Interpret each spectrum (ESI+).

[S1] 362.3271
57.0726:42
71.0867:40
81.0707:26
83.0859:21
85.1022:28
95.0859:49 C7H11+
97.1021:21
109.1009:32
123.1168:25
235.2424:22
253.2530:260 C17H33O+
271.2641:70 C17H35O2+ loss of C3H9NO2
327.2905:999 C20H39O3+ loss of H2O + NH3
345.3005:495 C20H41O4+ loss of NH3
362.3277:153 precursor
Annotation: Probably MG 17:0, C20H40O4, as [M+NH4]+. Confidence 0.83. RT = 190 s

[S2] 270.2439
67.0566:104
69.0736:32
81.0692:35
83.0868:53 C6H11+
95.0860:199 C7H11+
97.0620:51
97.1017:77 C7H13+
99.0772:77
107.0879:54
109.1045:220
119.0847:113
121.1028:43
127.0690:44
133.1009:45 C10H13+
137.0967:46 C9H13O+
139.1078:61
142.0850:31
143.0793:62
151.1459:128
169.0595:67
175.1484:485 C13H19+ loss of C3H13NO2
183.1501:53
193.1562:344
197.0789:36
211.1667:113
228.1966:999 C13H26NO2+ loss of C3H6
253.1309:82
270.2445:645 precursor
Annotation: The ion is C16H32NO2+. This scan alone may not settle the call. Confidence 0.95. RT = 183 s

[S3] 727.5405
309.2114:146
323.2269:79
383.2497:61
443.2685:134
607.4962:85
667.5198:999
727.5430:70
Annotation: Tentative formulas, best first: C40H76N2O7P+ (score 0.21, explains 100%). Losses from the precursor: C2H4O2 to 667.5198. RT = 189 s

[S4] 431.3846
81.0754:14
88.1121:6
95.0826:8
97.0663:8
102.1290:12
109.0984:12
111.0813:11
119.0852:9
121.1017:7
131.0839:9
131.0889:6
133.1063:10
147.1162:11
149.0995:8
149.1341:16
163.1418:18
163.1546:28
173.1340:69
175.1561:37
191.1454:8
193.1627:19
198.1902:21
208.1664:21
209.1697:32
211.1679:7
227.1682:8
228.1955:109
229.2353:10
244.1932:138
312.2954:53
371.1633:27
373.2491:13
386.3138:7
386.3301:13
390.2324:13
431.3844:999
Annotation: Fragments with one fitting formula: 173.1340 C13H17+, 121.1017 C9H13+, 119.0852 C9H11+, 111.0813 C7H11O+, 102.1290 C6H16N+. RT = 181 s

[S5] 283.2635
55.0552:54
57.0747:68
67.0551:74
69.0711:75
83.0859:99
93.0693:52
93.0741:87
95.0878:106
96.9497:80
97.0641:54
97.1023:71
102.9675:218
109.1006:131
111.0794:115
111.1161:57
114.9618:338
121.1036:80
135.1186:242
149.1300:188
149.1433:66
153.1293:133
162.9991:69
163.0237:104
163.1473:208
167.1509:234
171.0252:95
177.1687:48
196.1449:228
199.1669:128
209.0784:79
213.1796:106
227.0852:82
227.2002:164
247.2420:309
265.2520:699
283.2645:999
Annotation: The ion is C18H35O2+. This scan alone may not settle the call. RT = 185 s

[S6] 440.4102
59.0622:23
100.1175:40
109.1041:31
111.0816:31
121.1016:32
123.1108:33
125.0975:25
137.1041:34
151.1564:27
323.2233:40
337.2059:81
338.2014:129
339.2039:298
380.2323:65
387.3531:72
387.3732:58
399.2574:88
405.3754:440 C27H49O2+ loss of H2O + NH3
423.3840:999 C27H51O3+ loss of NH3
Annotation: C27H54NO3+; most likely C27H50O3 as [M+NH4]+. No structure assigned. Confidence 0.73. RT = 184 s.
Chance of each structure for C27H50O3 [M+NH4]+: CCCCCCCCC=CCCCCCCCCCCCCC1C(=O)OC(C)C1O (in silico), p=0.05 | 2-methoxyhexacosa-5,9-dienoic Acid, CCCCCCCCCCCCCCCCC=CCCC=CCCC(OC)C(=O)O, p=0.05 | O=C1CCCCCCCCCCCCCCCCCCCCCC(=O)OCCCC1 (in silico), p=0.03 | other, p=0.87

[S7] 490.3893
59.0617:16
83.0872:69
100.1131:547 C6H14N+
123.0811:15
250.1732:54
268.9713:23
309.2508:23
310.2538:73
370.2880:66 C25H38O2+•
449.3477:29
455.3544:73 C30H47O3+ loss of H2O + NH3
490.3910:999 precursor
Annotation: Ion formula probably C30H52NO4+. Class: Steroids and steroid derivatives. Confidence 0.51. RT = 184 s

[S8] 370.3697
88.0770:56
88.1131:999 C5H14N+
95.0864:21
109.0991:34
123.1166:58 C9H15+
198.1294:23
311.2191:39
329.2408:496
335.2842:90
335.3315:40 C23H43O+ loss of H2O + NH3
353.3116:169
353.3440:348 C23H45O2+ loss of NH3
353.3777:21
370.3675:221 precursor
Annotation: The ion is C23H48NO2+. This scan alone may not settle the call. Confidence 0.96. RT = 183 s

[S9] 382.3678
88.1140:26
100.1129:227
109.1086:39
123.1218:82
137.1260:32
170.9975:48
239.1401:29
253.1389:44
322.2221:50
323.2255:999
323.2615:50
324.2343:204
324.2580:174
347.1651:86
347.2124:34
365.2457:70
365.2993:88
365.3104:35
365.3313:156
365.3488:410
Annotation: Ion formula probably C24H48NO2+. This scan alone may not settle the call. RT = 186 s

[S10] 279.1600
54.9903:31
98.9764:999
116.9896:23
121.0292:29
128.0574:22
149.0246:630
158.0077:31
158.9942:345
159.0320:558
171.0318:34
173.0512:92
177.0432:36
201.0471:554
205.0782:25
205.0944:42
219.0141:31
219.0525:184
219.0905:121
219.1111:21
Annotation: Probably not a sample metabolite as such: calcium adduct ion, CaC10H27N2O4+. Confidence 0.73. RT = 185 s

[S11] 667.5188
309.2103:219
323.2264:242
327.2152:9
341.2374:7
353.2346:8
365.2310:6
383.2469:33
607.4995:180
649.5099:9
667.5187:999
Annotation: Tentative formulas, best first: C36H77O6P2+ (score 0.50, explains 100%); C38H72N2O5P+ (score 0.28, explains 100%). Losses from the precursor: C2H4O2 to 607.4995. RT = 186 s

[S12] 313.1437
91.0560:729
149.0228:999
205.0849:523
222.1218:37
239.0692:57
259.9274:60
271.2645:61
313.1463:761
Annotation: The ion is C19H21O4+. This scan alone may not settle the call. RT = 187 s

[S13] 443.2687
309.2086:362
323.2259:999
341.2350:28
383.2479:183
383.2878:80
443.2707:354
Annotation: Tentative formulas, best first: C29H35N2O2+ (score 0.13, explains 89%). Losses from the precursor: C2H4O2 to 383.2479. RT = 186 s

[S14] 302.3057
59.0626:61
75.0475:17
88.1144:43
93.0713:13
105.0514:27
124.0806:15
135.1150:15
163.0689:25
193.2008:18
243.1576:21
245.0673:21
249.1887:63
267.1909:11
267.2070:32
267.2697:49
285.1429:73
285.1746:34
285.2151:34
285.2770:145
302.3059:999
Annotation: The ion is C18H40NO2+. RT = 185 s

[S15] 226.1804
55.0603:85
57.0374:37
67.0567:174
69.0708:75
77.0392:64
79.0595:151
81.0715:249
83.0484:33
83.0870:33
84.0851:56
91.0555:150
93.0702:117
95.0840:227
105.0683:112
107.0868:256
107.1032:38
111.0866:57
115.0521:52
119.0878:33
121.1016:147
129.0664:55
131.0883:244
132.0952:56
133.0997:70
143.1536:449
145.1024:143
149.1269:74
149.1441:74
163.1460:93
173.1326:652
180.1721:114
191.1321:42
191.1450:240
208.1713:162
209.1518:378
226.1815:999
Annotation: The ion is C13H24NO2+. This scan alone may not settle the call. RT = 182 s

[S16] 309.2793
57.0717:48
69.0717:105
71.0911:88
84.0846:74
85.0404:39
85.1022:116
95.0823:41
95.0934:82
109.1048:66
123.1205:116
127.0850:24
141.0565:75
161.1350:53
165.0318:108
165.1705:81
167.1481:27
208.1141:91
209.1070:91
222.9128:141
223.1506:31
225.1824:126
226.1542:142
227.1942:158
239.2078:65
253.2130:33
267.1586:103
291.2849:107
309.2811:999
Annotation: Ion formula probably C20H37O2+. RT = 187 s

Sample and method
Organism or sample type: Mus musculus
Sample metadata: material: plasma; health: control; enos background: +/+; genotype: db/m
Study: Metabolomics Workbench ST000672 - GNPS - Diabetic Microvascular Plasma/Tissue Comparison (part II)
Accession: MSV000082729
